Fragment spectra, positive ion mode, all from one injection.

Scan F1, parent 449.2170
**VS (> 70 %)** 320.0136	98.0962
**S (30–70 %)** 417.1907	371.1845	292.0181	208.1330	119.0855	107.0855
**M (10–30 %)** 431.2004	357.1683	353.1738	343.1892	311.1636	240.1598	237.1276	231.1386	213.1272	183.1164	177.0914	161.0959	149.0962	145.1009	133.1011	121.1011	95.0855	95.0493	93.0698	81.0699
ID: Precursor loses CH4O to 417.1907. Small ions: 149.0962 C10H13O+, 145.1009 C11H13+, 133.1011 C10H13+, 121.1011 C9H13+, 119.0855 C9H11+, 107.0855 C8H11+, 98.0962 C6H12N+, 95.0855 C7H11+, 95.0493 C6H7O+, 93.0698 C7H9+, 81.0699 C6H9+. No confident formula. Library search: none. RT 8.8 min.

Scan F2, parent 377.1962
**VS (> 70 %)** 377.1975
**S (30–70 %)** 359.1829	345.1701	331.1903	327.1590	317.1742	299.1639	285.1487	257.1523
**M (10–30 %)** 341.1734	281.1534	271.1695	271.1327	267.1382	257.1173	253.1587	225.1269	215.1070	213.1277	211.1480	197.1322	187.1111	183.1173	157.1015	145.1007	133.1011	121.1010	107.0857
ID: Ion C21H29O6+, likely [M+H]+ of C21H28O6; structure open. Confidence 0.85. RT 8.8 min.
Peak assignments: 377.1975 = C21H29O6+ precursor; 345.1701 = C20H25O5+ loss of CH4O; 341.1734 = C21H25O4+ loss of 2 H2O; 331.1903 = C20H27O4+ loss of CH2O2; 327.1590 = C20H23O4+ loss of CH6O2; 317.1742 = C19H25O4+ loss of C2H4O2; 299.1639 = C19H23O3+ loss of C2H6O3; 285.1487 = C18H21O3+ loss of C3H8O3; 281.1534 = C19H21O2+ loss of C2H8O4; 271.1695 = C18H23O2+; 271.1327 = C17H19O3+; 267.1382 = C18H19O2+; 257.1173 = C16H17O3+; 253.1587 = C18H21O+; 225.1269 = C16H17O+; 215.1070 = C14H15O2+; 213.1277 = C15H17O+; 211.1480 = C16H19+; 197.1322 = C15H17+; 187.1111 = C13H15O+; 183.1173 = C14H15+; 157.1015 = C12H13+; 145.1007 = C11H13+; 133.1011 = C10H13+; 121.1010 = C9H13+; 107.0857 = C8H11+

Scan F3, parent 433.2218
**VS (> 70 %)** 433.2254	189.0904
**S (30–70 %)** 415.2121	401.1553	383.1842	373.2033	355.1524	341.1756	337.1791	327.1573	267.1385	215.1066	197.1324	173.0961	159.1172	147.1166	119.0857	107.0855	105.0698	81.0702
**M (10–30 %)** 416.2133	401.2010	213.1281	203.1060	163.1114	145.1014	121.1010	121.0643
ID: Ion C24H33O7+, likely [M+H]+ of C24H32O7; structure open. Confidence 0.83. RT 8.8 min.
Ranked candidates for C24H32O7 [M+H]+: Chrolactomycin, C=C1C(=O)C2(OC)C(=O)OC34CC(C)C(C(=O)O)=CC3CCCC(C)CC(C)C1OC24, p=0.19; Atranone F, CC(=O)OC1C(C)=CCC2C(C(C)C)=CC(=O)OC2(C)CCC(C)=C2OC(=O)CC21O, p=0.08; Atranone T, CC1=CCC2=C(C(C)C)C(O)C(=O)OC2(C)CCC(C)=C2OC(=O)C3C2C1OC3(C)O, p=0.06; none of these, p=0.67
Peak assignments: 433.2254 = C24H33O7+ precursor; 415.2121 = C24H31O6+ loss of H2O; 383.1842 = C23H27O5+ loss of CH6O2; 341.1756 = C21H25O4+ loss of C3H8O3; 337.1791 = C22H25O3+ loss of C2H8O4; 267.1385 = C18H19O2+; 215.1066 = C14H15O2+; 213.1281 = C15H17O+; 203.1060 = C13H15O2+; 197.1324 = C15H17+; 189.0904 = C12H13O2+; 173.0961 = C12H13O+; 163.1114 = C11H15O+; 159.1172 = C12H15+; 147.1166 = C11H15+; 145.1014 = C11H13+; 121.1010 = C9H13+; 121.0643 = C8H9O+; 119.0857 = C9H11+; 107.0855 = C8H11+; 105.0698 = C8H9+; 81.0702 = C6H9+

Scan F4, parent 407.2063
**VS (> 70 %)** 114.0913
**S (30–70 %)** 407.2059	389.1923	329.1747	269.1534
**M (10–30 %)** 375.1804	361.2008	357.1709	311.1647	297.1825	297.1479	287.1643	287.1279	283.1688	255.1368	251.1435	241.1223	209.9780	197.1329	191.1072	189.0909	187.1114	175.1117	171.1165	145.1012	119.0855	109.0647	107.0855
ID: Ion C22H31O7+, likely [M+H]+ of C22H30O7; structure open. Confidence 0.83. RT 8.7 min.
Peak assignments: 407.2059 = C22H31O7+ precursor; 375.1804 = C21H27O6+ loss of CH4O; 361.2008 = C21H29O5+ loss of CH2O2; 357.1709 = C21H25O5+ loss of CH6O2; 329.1747 = C20H25O4+ loss of C2H6O3; 311.1647 = C20H23O3+ loss of C2H8O4; 297.1479 = C19H21O3+; 287.1643 = C18H23O3+; 287.1279 = C17H19O4+; 283.1688 = C19H23O2+; 269.1534 = C18H21O2+; 241.1223 = C16H17O2+; 197.1329 = C15H17+; 191.1072 = C12H15O2+; 189.0909 = C12H13O2+; 187.1114 = C13H15O+; 175.1117 = C12H15O+; 171.1165 = C13H15+; 145.1012 = C11H13+; 119.0855 = C9H11+; 109.0647 = C7H9O+; 107.0855 = C8H11+

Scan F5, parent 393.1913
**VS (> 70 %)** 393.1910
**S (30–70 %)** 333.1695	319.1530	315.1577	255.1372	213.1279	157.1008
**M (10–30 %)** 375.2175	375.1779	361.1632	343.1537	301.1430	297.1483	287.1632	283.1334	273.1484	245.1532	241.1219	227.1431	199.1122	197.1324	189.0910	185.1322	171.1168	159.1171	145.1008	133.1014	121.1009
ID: Ion C21H29O7+, likely [M+H]+ of C21H28O7; structure open. Confidence 0.85. RT 8.8 min.
Peak assignments: 393.1910 = C21H29O7+ precursor; 361.1632 = C20H25O6+ loss of CH4O; 343.1537 = C20H23O5+ loss of CH6O2; 333.1695 = C19H25O5+ loss of C2H4O2; 319.1530 = C18H23O5+ loss of C3H6O2; 301.1430 = C18H21O4+ loss of C3H8O3; 297.1483 = C19H21O3+ loss of C2H8O4; 287.1632 = C18H23O3+; 283.1334 = C18H19O3+; 273.1484 = C17H21O3+; 255.1372 = C17H19O2+; 245.1532 = C16H21O2+; 241.1219 = C16H17O2+; 227.1431 = C16H19O+; 213.1279 = C15H17O+; 199.1122 = C14H15O+; 197.1324 = C15H17+; 189.0910 = C12H13O2+; 185.1322 = C14H17+; 171.1168 = C13H15+; 159.1171 = C12H15+; 157.1008 = C12H13+; 145.1008 = C11H13+; 133.1014 = C10H13+; 121.1009 = C9H13+

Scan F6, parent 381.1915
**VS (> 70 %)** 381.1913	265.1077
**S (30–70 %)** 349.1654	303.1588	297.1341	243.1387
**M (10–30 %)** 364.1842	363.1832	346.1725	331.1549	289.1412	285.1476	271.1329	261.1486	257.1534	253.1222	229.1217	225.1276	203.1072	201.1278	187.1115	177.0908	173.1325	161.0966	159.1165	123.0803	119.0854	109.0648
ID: Ion C20H29O7+, likely [M+H]+ of C20H28O7; structure open. A better scan would help confirm this. Confidence 0.88. RT 8.7 min.
Peak assignments: 381.1913 = C20H29O7+ precursor; 349.1654 = C19H25O6+ loss of CH4O; 331.1549 = C19H23O5+ loss of CH6O2; 303.1588 = C18H23O4+ loss of C2H6O3; 297.1341 = C15H21O6+ loss of C5H8O; 285.1476 = C18H21O3+ loss of C2H8O4; 271.1329 = C17H19O3+; 265.1077 = C14H17O5+; 261.1486 = C16H21O3+; 257.1534 = C17H21O2+; 253.1222 = C17H17O2+; 243.1387 = C16H19O2+; 229.1217 = C15H17O2+; 203.1072 = C13H15O2+; 201.1278 = C14H17O+; 187.1115 = C13H15O+; 177.0908 = C11H13O2+; 173.1325 = C13H17+; 161.0966 = C11H13O+; 159.1165 = C12H15+; 123.0803 = C8H11O+; 119.0854 = C9H11+; 109.0648 = C7H9O+

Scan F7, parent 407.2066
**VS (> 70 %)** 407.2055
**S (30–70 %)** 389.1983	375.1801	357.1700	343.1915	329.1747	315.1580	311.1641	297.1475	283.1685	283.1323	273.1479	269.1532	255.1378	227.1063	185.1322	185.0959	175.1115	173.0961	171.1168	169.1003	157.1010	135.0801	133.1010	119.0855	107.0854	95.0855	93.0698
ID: Ion C22H31O7+, likely [M+H]+ of C22H30O7; structure open. Confidence 0.83. RT 8.5 min.
Peak assignments: 407.2055 = C22H31O7+ precursor; 375.1801 = C21H27O6+ loss of CH4O; 357.1700 = C21H25O5+ loss of CH6O2; 343.1915 = C21H27O4+ loss of CH2O2 + H2O; 329.1747 = C20H25O4+ loss of C2H6O3; 315.1580 = C19H23O4+ loss of C3H8O3; 311.1641 = C20H23O3+ loss of C2H8O4; 297.1475 = C19H21O3+; 283.1685 = C19H23O2+; 273.1479 = C17H21O3+; 269.1532 = C18H21O2+; 255.1378 = C17H19O2+; 227.1063 = C15H15O2+; 185.1322 = C14H17+; 185.0959 = C13H13O+; 175.1115 = C12H15O+; 173.0961 = C12H13O+; 171.1168 = C13H15+; 169.1003 = C13H13+; 157.1010 = C12H13+; 135.0801 = C9H11O+; 133.1010 = C10H13+; 119.0855 = C9H11+; 107.0854 = C8H11+; 95.0855 = C7H11+; 93.0698 = C7H9+

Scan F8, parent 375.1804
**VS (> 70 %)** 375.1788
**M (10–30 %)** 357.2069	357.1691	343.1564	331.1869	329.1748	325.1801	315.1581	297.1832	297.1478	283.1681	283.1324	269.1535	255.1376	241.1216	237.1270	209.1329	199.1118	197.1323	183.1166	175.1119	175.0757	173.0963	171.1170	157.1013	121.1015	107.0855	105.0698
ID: Ion C21H27O6+, likely [M+H]+ of C21H26O6; structure open. Confidence 0.71. RT 8.5 min.
Ranked candidates for C21H26O6 [M+H]+: COC(=O)C1C2CCC3C45CC(c6ccoc6)OC4OC(O2)C13CCC5C, p=0.07; COC(=O)C1CCCC2C3C(=O)OC(c4ccoc4)C3C(C(C)=O)CC12C, p=0.05; COC(=O)C1CC(O)C=C2C1(C)CCC1C(=O)OC(c3ccoc3)CC21C, p=0.03; none of these, p=0.85
Peak assignments: 375.1788 = C21H27O6+ precursor; 357.1691 = C21H25O5+ loss of H2O; 329.1748 = C20H25O4+ loss of CH2O2; 315.1581 = C19H23O4+ loss of C2H4O2; 297.1478 = C19H21O3+ loss of C2H6O3; 283.1681 = C19H23O2+ loss of C2H4O4; 283.1324 = C18H19O3+ loss of C3H8O3; 269.1535 = C18H21O2+; 255.1376 = C17H19O2+; 241.1216 = C16H17O2+; 237.1270 = C17H17O+; 209.1329 = C16H17+; 199.1118 = C14H15O+; 197.1323 = C15H17+; 183.1166 = C14H15+; 175.1119 = C12H15O+; 175.0757 = C11H11O2+; 173.0963 = C12H13O+; 171.1170 = C13H15+; 157.1013 = C12H13+; 121.1015 = C9H13+; 107.0855 = C8H11+; 105.0698 = C8H9+

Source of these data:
Source given for the study: environmental samples
MS platform: Q Exactive
Material: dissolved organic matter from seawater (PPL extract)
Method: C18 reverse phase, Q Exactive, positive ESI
Extract: solid phase extraction (PPL), methanol
Data set: Lab ETNP 2017 and 2018
